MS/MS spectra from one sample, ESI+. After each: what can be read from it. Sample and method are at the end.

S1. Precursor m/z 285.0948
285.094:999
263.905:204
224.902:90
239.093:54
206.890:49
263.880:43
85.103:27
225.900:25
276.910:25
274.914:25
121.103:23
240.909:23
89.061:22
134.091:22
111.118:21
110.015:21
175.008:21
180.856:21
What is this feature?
Ion formula C11H18NaO7+; adduct and structure open. Another ion of the same compound would help confirm this. Eluted at 11.8 min.

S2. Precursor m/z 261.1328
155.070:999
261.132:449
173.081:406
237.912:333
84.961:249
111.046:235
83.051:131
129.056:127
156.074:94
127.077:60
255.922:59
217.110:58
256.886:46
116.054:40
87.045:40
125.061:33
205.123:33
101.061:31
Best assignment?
Reads as magnesium adduct ion (MgC12H19N3O2+). (p = 0.65). Eluted at 11.8 min.

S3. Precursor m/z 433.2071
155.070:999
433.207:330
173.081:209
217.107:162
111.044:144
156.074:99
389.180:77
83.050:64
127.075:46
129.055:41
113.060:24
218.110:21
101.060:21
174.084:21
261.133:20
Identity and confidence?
Tentatively 1,4,7,14,17,20-hexaoxacyclohexacosane-8,13,21,26-tetrone, O=C1CCCCC(=O)OCCOCCOC(=O)CCCCC(=O)OCCOCCO1 (C20H32O10, [M+H]+). (p = 0.67). Eluted at 11.9 min.
Candidates for C20H32O10 [M+H]+, with the chance of each: 67% 1,4,7,14,17,20-hexaoxacyclohexacosane-8,13,21,26-tetrone, O=C1CCCCC(=O)OCCOCCOC(=O)CCCCC(=O)OCCOCCO1; 33% not listed
Peaks: 83.050: C5H7O+; 111.044: C6H7O2+; 127.075: C7H11O2+; 129.055: C6H9O3+; 173.081: C8H13O4+; 217.107: C10H17O5+; 389.180: C18H29O9+; 433.207: precursor

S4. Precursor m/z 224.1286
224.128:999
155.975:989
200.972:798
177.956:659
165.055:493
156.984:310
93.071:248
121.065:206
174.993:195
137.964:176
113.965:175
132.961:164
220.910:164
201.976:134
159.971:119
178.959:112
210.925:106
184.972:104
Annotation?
Ion formula probably C12H18NO3+. This spectrum alone may not be enough to confirm it. Some main peaks are unassigned, so the spectrum may be mixed. Eluted at 11.9 min.

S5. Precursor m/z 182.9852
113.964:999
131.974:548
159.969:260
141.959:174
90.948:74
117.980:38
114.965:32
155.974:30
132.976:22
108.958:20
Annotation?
Likely inorganic or metal-containing ion. (p = 0.80). Eluted at 11.9 min.

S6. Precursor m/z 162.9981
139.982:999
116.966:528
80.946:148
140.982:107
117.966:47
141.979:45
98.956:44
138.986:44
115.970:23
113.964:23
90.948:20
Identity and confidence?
Likely inorganic or metal-containing ion. (p = 0.80). Eluted at 11.9 min.

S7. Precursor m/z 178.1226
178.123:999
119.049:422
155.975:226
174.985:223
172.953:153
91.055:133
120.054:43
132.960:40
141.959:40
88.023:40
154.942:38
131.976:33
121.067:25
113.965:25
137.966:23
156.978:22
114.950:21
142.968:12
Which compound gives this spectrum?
Ion formula probably C11H16NO+. Eluted at 11.9 min.

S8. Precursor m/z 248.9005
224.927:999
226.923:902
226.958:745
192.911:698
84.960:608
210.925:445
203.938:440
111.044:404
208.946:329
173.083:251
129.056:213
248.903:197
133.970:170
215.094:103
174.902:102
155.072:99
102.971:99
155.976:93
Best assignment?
Likely inorganic or metal-containing ion. (p = 0.80). Eluted at 11.9 min.

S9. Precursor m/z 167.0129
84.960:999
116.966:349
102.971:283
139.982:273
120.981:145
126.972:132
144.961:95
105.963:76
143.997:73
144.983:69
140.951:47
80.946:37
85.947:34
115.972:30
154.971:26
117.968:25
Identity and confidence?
Likely inorganic or metal-containing ion. (p = 0.80). Eluted at 11.9 min.

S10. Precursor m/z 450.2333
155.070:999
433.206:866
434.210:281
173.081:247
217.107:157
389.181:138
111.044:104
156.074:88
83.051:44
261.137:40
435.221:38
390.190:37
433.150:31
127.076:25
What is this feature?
[M+NH4]+ of C20H32O10, probably 1,4,7,14,17,20-hexaoxacyclohexacosane-8,13,21,26-tetrone, O=C1CCCCC(=O)OCCOCCOC(=O)CCCCC(=O)OCCOCCO1. Class: Carboxylic acids and derivatives. (p = 0.74). Eluted at 11.9 min.
Candidates for C20H32O10 [M+NH4]+, with the chance of each: 74% 1,4,7,14,17,20-hexaoxacyclohexacosane-8,13,21,26-tetrone, O=C1CCCCC(=O)OCCOCCOC(=O)CCCCC(=O)OCCOCCO1; 26% not listed
Peaks: 111.044: C6H7O2+; 173.081: C8H13O4+; 217.107: C10H17O5+; 389.181: C18H29O9+; 433.206: C20H33O10+

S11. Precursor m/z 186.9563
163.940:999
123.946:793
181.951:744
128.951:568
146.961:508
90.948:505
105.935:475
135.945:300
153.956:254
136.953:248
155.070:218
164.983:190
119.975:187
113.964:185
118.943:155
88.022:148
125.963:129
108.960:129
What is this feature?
Likely inorganic or metal-containing ion. (p = 0.80). Eluted at 11.9 min.

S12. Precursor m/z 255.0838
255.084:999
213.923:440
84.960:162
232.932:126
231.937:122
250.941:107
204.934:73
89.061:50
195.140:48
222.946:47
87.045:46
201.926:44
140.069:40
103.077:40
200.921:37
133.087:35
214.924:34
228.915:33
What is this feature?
Likely inorganic or metal-containing ion. A better scan would help confirm this. (p = 0.78). Eluted at 11.9 min.

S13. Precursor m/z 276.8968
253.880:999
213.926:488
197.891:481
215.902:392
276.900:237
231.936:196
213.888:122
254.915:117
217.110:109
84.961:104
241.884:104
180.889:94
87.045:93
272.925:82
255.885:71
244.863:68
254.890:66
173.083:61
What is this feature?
Likely inorganic or metal-containing ion. (p = 0.80). Eluted at 11.9 min.

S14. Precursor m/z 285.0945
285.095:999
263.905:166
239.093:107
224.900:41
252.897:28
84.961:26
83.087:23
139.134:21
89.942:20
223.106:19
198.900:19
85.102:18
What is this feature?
Ion formula C11H18NaO7+; adduct and structure open. Another ion of the same compound would help confirm this. Eluted at 11.9 min.

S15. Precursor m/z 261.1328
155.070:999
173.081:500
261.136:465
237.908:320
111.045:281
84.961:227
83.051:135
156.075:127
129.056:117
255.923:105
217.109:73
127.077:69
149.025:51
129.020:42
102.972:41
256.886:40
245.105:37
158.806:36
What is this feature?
Reads as magnesium adduct ion (MgC12H19N3O2+). (p = 0.65). Eluted at 11.9 min.

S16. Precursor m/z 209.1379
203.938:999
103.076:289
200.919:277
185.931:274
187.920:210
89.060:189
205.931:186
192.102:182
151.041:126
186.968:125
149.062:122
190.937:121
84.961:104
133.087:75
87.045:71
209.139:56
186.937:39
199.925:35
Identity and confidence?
Ion formula C9H21O5+; adduct and structure open. Some main peaks are unassigned, so the spectrum may be mixed. Eluted at 12.0 min.

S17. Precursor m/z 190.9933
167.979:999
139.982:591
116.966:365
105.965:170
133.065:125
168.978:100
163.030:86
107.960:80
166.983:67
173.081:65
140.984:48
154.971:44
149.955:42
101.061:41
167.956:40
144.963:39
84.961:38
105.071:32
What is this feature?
Likely inorganic or metal-containing ion. (p = 0.80). Eluted at 12.0 min.

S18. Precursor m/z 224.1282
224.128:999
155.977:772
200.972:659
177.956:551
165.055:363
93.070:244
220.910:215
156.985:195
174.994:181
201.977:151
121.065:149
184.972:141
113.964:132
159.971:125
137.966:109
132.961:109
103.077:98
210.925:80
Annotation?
Ion formula probably C12H18NO3+. This spectrum alone may not be enough to confirm it. Some main peaks are unassigned, so the spectrum may be mixed. Eluted at 12.0 min.

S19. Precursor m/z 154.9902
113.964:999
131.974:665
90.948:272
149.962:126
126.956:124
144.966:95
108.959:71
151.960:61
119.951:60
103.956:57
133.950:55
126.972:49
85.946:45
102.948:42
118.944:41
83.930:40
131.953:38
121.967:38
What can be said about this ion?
Likely inorganic or metal-containing ion. (p = 0.80). Eluted at 12.0 min.

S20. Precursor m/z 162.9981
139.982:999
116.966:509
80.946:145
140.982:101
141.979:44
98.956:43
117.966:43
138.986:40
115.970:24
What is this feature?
Likely inorganic or metal-containing ion. (p = 0.80). Eluted at 12.0 min.

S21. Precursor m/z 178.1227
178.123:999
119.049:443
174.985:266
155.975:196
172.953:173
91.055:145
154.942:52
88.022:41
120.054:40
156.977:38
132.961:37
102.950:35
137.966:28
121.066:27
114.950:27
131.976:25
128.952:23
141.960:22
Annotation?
Ion formula probably C11H16NO+. Eluted at 12.0 min.

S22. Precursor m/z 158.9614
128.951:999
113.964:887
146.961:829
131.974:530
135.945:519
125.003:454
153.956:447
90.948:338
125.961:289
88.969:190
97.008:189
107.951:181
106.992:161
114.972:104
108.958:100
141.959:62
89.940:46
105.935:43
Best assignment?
Likely inorganic or metal-containing ion. (p = 0.80). Eluted at 12.0 min.

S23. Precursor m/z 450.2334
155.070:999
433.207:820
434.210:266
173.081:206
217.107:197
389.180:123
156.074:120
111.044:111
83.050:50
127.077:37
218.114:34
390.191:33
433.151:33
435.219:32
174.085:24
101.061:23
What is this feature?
[M+NH4]+ of C20H32O10, probably 1,4,7,14,17,20-hexaoxacyclohexacosane-8,13,21,26-tetrone, O=C1CCCCC(=O)OCCOCCOC(=O)CCCCC(=O)OCCOCCO1. Class: Carboxylic acids and derivatives. (p = 0.74). Eluted at 12.0 min.
Candidates for C20H32O10 [M+NH4]+, with the chance of each: 74% 1,4,7,14,17,20-hexaoxacyclohexacosane-8,13,21,26-tetrone, O=C1CCCCC(=O)OCCOCCOC(=O)CCCCC(=O)OCCOCCO1; 26% not listed
Peaks: 111.044: C6H7O2+; 173.081: C8H13O4+; 217.107: C10H17O5+; 389.180: C18H29O9+; 433.207: C20H33O10+

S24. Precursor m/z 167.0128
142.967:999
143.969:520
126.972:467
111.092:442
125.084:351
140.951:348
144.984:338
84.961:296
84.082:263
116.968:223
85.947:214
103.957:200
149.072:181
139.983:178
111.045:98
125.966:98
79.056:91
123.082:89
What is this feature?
Likely inorganic or metal-containing ion. A better scan would help confirm this. (p = 0.78). Eluted at 12.0 min.

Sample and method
Sample origin: Homo sapiens
Acquired on: Q Exactive
Preparation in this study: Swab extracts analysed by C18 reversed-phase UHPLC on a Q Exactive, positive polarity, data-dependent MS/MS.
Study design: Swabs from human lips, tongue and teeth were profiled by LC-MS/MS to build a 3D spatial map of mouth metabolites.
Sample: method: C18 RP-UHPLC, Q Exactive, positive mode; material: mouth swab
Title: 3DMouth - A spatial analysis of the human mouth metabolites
Keywords: Human, Swab, Mouth, Teeth
Repository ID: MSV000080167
